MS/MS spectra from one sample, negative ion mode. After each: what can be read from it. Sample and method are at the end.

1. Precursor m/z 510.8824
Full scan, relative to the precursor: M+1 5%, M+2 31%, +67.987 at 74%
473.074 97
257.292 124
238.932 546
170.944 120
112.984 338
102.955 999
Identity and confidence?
Likely inorganic or metal-containing ion. (p = 0.80). tR 854 s. CE 25.

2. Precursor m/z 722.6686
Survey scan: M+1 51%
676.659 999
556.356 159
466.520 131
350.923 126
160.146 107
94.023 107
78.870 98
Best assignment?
Ion formula probably C45H88NO5-. This scan alone may not settle the call. tR 856 s. CE 25.

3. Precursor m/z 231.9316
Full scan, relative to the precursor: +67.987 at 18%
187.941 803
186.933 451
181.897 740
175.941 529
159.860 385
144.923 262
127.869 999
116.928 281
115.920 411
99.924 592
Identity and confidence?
Likely inorganic or metal-containing ion. (p = 0.80). tR 857 s. CE 25.

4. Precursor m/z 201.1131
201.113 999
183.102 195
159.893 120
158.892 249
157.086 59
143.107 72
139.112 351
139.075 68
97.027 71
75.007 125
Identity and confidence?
Ion formula probably C10H17O4-. This scan alone may not settle the call. The spectrum may be mixed. tR 857 s. CE 25.

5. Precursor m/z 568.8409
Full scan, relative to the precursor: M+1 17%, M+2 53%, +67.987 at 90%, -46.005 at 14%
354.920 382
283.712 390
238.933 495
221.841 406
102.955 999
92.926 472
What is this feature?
Likely inorganic or metal-containing ion. (p = 0.65). tR 857 s. CE 25.

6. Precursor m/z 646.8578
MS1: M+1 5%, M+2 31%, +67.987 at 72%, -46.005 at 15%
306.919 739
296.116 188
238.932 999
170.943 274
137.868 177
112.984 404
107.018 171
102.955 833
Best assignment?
Likely inorganic or metal-containing ion. (p = 0.80). tR 858 s. CE 25.

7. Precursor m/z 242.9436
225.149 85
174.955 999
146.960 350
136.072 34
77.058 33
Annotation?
Likely inorganic or metal-containing ion. This scan alone may not settle the call. (p = 0.78) The spectrum may be mixed. tR 858 s. CE 25.

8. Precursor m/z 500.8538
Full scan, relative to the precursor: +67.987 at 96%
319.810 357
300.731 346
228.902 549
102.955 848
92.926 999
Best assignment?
Likely inorganic or metal-containing ion. (p = 0.65). tR 858 s. CE 25.

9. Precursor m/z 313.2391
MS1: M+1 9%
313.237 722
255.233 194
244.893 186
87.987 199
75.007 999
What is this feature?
Ion formula probably C18H33O4-. This scan alone may not settle the call. Some main peaks are unassigned, so the spectrum may be mixed. tR 859 s. CE 25.

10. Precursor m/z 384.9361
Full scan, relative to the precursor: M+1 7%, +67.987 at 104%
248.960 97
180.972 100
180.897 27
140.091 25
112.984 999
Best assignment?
Likely salt cluster ion: C6O6F9Na2-. (p = 0.96). tR 859 s. CE 25.

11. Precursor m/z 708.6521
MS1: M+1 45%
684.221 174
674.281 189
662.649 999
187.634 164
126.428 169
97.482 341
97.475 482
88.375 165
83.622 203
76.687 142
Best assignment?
Composition C44H86NO5-; not identified further. This scan alone may not settle the call. Some main peaks are unassigned, so the spectrum may be mixed. tR 861 s. CE 25.

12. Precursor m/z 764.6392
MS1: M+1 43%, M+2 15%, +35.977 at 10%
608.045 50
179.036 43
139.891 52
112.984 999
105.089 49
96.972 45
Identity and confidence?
Ion formula probably C44H87NNaO7-. Another ion of the same compound would help confirm this. tR 861 s. CE 25.

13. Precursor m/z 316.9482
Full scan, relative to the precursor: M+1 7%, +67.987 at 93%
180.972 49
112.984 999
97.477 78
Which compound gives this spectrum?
Likely salt cluster ion: C5HO6F6Na2-. (p = 0.95). tR 863 s. CE 25.

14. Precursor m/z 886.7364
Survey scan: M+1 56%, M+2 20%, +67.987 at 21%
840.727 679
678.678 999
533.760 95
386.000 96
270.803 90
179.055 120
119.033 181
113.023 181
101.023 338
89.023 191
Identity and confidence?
Tentatively the lipid HexCer 44:0;O2 (C50H99NO8, [M+HCOO]-). (p = 0.65). tR 863 s. CE 25.
Peaks: m/z 179.055 C6H11O6- | m/z 678.678 C44H88NO3- | m/z 840.727 C50H98NO8-

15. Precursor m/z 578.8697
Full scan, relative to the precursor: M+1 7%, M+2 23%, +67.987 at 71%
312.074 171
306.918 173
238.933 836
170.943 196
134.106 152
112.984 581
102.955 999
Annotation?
Likely inorganic or metal-containing ion. (p = 0.80). tR 863 s. CE 25.

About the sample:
Acquired on: Thermo Q Exactive Orbitrap
Preparation in this study: Cell pellets extracted with methanol-chloroform, organic phase dried and reconstituted in 50% isopropanol/acetonitrile; reversed-phase C18 UPLC (CSH), Q Exactive Orbitrap, DDA, positive and negative modes.
Sample: run type: pooled QC; method: negative ion mode; sample source: Renal cancer cells (RCC4) Factor Value[Ion; material: Renal cancer cells (RCC4)
Study: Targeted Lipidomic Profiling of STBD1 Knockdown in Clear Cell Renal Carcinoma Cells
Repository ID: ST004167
